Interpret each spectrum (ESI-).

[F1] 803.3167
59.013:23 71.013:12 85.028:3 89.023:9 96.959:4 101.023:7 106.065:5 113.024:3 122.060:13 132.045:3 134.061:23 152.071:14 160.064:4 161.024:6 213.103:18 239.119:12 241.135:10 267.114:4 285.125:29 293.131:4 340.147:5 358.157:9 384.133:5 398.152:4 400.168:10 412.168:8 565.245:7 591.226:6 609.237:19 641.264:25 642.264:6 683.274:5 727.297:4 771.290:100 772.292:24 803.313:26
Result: Losses from the precursor: CH4O to 771.290, C6H10O5 to 641.264. Assigned ions: 771.290 C40H43N4O12-, 285.125 C16H17N2O3-, 213.103 C13H13N2O-, 134.061 C8H8NO-. Tentatively Ep-PxB-5, C=CC1=C(C)C(=Cc2[nH]c(C3c4[nH]c(Cc5[nH]c(C=O)c(C)c5CCOC5OC(CO)C(O)C(O)C5O)c(C)c4C(=O)C3C(=O)OC)c(CCC(=O)O)c2C)NC1=O or a related isomer (C41H48N4O13, [M-H]-). Likely class: Tetrapyrroles and derivatives. Energy setting: 27.5.
Candidates for C41H48N4O13 [M-H]-, with the chance of each: Ep-PxB-5, C=CC1=C(C)C(=Cc2[nH]c(C3c4[nH]c(Cc5[nH]c(C=O)c(C)c5CCOC5OC(CO)C(O)C(O)C5O)c(C)c4C(=O)C3C(=O)OC)c(CCC(=O)O)c2C)NC1=O 0.50; other 0.50

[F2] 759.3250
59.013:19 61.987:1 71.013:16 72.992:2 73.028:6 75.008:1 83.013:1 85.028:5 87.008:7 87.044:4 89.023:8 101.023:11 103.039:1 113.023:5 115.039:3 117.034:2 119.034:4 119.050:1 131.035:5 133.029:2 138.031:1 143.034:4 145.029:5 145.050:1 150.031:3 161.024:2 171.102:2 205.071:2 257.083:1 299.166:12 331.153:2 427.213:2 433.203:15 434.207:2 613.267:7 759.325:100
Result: Losses from the precursor: C6H10O4 to 613.267. Low-mass fragments fit 150.031 C6H4N3O2-, 138.031 C5H4N3O2-. Energy setting: 27.5.

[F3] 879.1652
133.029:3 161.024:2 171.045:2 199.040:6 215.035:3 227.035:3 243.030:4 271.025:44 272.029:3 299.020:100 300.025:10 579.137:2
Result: Best ion formula, uncertain: C38H39O22S-. Energy setting: 27.5.

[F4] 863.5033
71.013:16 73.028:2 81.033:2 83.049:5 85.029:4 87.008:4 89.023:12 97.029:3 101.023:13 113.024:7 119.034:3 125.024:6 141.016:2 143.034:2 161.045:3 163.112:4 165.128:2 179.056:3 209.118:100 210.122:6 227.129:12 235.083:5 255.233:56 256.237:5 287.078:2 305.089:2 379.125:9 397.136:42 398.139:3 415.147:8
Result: Fragments: 397.136 C15H25O12-, 255.233 C16H31O2-, 209.118 C12H17O3-. Best ion formula, uncertain: C43H75O17-. Energy setting: 27.5.

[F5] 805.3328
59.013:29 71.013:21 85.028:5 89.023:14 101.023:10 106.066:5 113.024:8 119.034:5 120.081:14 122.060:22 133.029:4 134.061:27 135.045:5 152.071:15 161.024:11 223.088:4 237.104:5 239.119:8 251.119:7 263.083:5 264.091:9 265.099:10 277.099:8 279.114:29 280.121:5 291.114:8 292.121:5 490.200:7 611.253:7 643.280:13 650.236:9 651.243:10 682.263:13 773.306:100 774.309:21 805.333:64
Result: Losses from the precursor: CH4O to 773.306, C6H10O5 to 643.280. Fragments: 773.306 C40H45N4O12-, 279.114 C17H15N2O2-, 152.071 C8H10NO2-, 134.061 C8H8NO-, 122.060 C7H8NO-, 120.081 C8H10N-. Tentatively C=CC1=C(C)C(Cc2[nH]c(C3c4[nH]c(Cc5[nH]c(C=O)c(C)c5CCOC5OC(CO)C(O)C(O)C5O)c(C)c4C(=O)C3C(=O)OC)c(CCC(=O)O)c2C)NC1=O or a related isomer (C41H50N4O13, [M-H]-). Likely class: Tetrapyrroles and derivatives. Energy setting: 27.5.
Candidates for C41H50N4O13 [M-H]-, with the chance of each: C=CC1=C(C)C(Cc2[nH]c(C3c4[nH]c(Cc5[nH]c(C=O)c(C)c5CCOC5OC(CO)C(O)C(O)C5O)c(C)c4C(=O)C3C(=O)OC)c(CCC(=O)O)c2C)NC1=O 0.62; other 0.38

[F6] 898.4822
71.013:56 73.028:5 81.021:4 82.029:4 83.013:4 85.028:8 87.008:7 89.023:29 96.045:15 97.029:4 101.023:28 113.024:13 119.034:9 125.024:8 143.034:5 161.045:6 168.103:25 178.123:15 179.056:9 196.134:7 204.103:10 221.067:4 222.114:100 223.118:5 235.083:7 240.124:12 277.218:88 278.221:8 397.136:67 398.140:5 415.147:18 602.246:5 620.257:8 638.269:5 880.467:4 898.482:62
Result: Best ion formula, uncertain: C45H72NO17-. Energy setting: 27.5.

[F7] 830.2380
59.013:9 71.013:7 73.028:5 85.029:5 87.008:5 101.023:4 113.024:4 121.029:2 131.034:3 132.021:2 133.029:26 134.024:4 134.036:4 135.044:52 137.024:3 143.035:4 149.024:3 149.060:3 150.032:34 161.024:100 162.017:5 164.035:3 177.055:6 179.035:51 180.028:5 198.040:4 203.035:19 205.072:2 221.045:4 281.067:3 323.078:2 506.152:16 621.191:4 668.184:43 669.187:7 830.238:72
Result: Losses from the precursor: C6H10O5 to 668.184. Low-mass fragments fit 150.032 C6H4N3O2-. Energy setting: 27.5.

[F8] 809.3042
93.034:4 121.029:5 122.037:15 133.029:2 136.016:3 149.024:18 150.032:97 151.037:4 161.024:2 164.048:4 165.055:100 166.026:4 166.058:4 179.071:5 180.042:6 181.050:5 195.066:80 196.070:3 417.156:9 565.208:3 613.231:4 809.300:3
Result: Main product ions: 195.066 C10H11O4-, 165.055 C9H9O3-. Tentatively COc1cc(C(O)C(CO)Oc2c(OC)cc(C3OCC4C(c5cc(OC)c(OC(CO)C(O)c6ccc(O)c(OC)c6)c(OC)c5)OCC34)cc2OC)ccc1O or a related isomer (C42H50O16, [M-H]-). Energy setting: 27.5.
Candidates for C42H50O16 [M-H]-, with the chance of each: COc1cc(C(O)C(CO)Oc2c(OC)cc(C3OCC4C(c5cc(OC)c(OC(CO)C(O)c6ccc(O)c(OC)c6)c(OC)c5)OCC34)cc2OC)ccc1O 0.17; COc1cc(C(O)C(CO)Oc2ccc(C(O)C(CO)Oc3c(OC)cc(C4OCC5C(c6cc(OC)c(O)c(OC)c6)OCC45)cc3OC)cc2OC)ccc1O 0.08; COc1cc(C(O)C(CO)Oc2c(OC)cc(C3OCC4C(c5cc(OC)c(OC(CO)C(O)c6cccc(O)c6OC)c(OC)c5)OCC34)cc2OC)ccc1O 0.03; other 0.72

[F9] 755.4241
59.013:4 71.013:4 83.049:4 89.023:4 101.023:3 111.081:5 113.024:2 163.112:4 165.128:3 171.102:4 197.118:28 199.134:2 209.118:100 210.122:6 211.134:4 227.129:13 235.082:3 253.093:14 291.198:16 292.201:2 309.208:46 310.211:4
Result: Tentative formulas, best first: C40H59N4O10- 0.08. Energy setting: 27.5.

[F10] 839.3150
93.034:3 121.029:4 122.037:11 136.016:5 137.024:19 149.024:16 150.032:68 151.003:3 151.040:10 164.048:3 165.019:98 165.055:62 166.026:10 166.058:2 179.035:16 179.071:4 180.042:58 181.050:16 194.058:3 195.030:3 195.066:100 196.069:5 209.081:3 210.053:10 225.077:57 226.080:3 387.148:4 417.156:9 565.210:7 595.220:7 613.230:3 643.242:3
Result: Main product ions: 195.066 C10H11O4-, 165.055 C9H9O3-, 165.019 C8H5O4-. Tentatively 5'-Methoxyhedyotisol A, COc1cc(C(O)C(CO)Oc2c(OC)cc(C3OCC4C(c5cc(OC)c(OC(CO)C(O)c6cc(OC)c(O)c(OC)c6)c(OC)c5)OCC34)cc2OC)ccc1O or a related isomer (C43H52O17, [M-H]-). Likely class: Furanoid lignans. Energy setting: 27.5.
Candidates for C43H52O17 [M-H]-, with the chance of each: 5'-Methoxyhedyotisol A, COc1cc(C(O)C(CO)Oc2c(OC)cc(C3OCC4C(c5cc(OC)c(OC(CO)C(O)c6cc(OC)c(O)c(OC)c6)c(OC)c5)OCC34)cc2OC)ccc1O 0.22; COc1cc(C(O)C(CO)Oc2c(OC)cc(C(O)C(CO)Oc3c(OC)cc(C4OCC5C(c6cc(OC)c(O)c(OC)c6)OCC45)cc3OC)cc2OC)ccc1O 0.16; COc1ccc(C(O)C(CO)Oc2c(OC)cc(C3OCC4C(c5cc(OC)c(OC(CO)C(O)c6cc(OC)c(O)c(OC)c6)c(OC)c5)OCC34)cc2OC)cc1O 0.05; other 0.57

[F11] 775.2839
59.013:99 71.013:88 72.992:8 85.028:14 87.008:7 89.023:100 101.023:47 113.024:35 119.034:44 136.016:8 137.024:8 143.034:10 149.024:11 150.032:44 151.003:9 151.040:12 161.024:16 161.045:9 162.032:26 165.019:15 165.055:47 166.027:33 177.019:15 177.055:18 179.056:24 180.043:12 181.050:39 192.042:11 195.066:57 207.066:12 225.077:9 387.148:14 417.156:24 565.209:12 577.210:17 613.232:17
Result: Losses from the precursor: C6H10O5 to 613.232. Fragments: 195.066 C10H11O4-, 181.050 C9H9O4-, 165.055 C9H9O3-, 119.034 C4H7O4-. Ion C38H47O17-, likely [M-H]- of C38H48O17; structure open. Likely class: Lignan glycosides. Energy setting: 27.5.

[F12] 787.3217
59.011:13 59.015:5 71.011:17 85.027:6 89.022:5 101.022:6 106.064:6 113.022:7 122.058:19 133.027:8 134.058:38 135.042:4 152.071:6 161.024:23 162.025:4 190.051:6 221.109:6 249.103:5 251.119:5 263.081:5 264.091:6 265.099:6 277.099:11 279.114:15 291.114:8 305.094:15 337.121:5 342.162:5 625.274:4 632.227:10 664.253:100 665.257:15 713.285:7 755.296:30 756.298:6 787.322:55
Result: Losses from the precursor: CH4O to 755.296. Peaks explained: 755.296 C40H43N4O11-, 664.253 C34H38N3O11-, 161.024 C9H5O3-. Ion C41H47N4O12-, likely [M-H]- of C41H48N4O12; structure open. Energy setting: 27.5.

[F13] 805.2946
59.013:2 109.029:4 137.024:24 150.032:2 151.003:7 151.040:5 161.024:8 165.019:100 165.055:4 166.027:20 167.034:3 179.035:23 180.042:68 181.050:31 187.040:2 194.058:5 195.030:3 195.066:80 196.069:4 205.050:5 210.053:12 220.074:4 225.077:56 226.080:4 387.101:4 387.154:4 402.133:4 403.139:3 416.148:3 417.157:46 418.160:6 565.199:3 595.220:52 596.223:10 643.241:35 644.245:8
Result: Main product ions: 595.220 C32H35O11-, 225.077 C11H13O5-, 195.066 C10H11O4-, 165.019 C8H5O4-. Tentatively COc1cc(C(O)C(CO)Oc2c(OC)cc(C3OCC4C(c5cc(OC)c(OC6OC(CO)C(O)C(O)C6O)c(OC)c5)OCC34)cc2OC)cc(OC)c1O or a related isomer (C39H50O18, [M-H]-). Likely class: Lignan glycosides. Energy setting: 27.5.

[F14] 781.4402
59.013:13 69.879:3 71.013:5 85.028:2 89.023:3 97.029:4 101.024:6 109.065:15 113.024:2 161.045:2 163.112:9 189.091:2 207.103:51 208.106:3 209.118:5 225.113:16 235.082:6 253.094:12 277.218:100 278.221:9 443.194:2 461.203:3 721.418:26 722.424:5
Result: Losses from the precursor: C2H4O2 to 721.418. Fragments: 721.418 C39H61O12-, 277.218 C18H29O2-, 225.113 C12H17O4-, 207.103 C12H15O3-. Best ion formula, uncertain: C41H65O14-. Energy setting: 27.5.

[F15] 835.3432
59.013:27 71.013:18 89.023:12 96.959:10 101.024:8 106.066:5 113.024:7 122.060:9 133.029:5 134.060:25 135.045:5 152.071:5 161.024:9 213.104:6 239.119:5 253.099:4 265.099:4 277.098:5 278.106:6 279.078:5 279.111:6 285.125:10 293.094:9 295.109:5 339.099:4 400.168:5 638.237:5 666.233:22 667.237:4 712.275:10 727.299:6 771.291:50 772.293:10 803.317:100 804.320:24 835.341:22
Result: Losses from the precursor: CH4O to 803.317. Assigned ions: 803.317 C41H47N4O13-, 771.291 C40H43N4O12-, 293.094 C17H13N2O3-, 285.125 C16H17N2O3-, 161.024 C9H5O3-, 134.060 C8H8NO-. Best ion formula, uncertain: C42H51N4O14-. Energy setting: 27.5.

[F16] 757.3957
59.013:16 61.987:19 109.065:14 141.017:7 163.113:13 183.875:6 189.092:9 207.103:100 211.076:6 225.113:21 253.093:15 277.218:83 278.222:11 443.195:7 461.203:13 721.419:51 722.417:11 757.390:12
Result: Losses from the precursor: HCl to 721.419. Low-mass fragments fit 163.113 C11H15O-. Energy setting: 27.5.

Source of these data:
Species named by the depositors: Michelia maudiae
Acquired on: Q Exactive
Project: Reference metabolome of Michelia maudiae, several tissues, redundant spectra removed
